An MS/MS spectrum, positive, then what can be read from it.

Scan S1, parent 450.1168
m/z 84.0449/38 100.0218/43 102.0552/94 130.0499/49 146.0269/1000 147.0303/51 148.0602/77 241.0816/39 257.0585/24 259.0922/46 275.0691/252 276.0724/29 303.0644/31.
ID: Candidate ion formulas, none certain: C16H24N3O10S+ 0.34. Low-mass fragments fit 102.0552 C4H8NO2+. tR 830 s. CE 30.

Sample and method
Organism or sample type: Mus musculus gut microbiota
Mass spectrometer: Thermo Q Exactive Orbitrap
Material: culture medium of fecal microbiota
Treatment: 13C-inulin
Dose: 4 g/L
Method: HILIC positive mode
Time: 24 h
Sample metadata: matrix: Media
Data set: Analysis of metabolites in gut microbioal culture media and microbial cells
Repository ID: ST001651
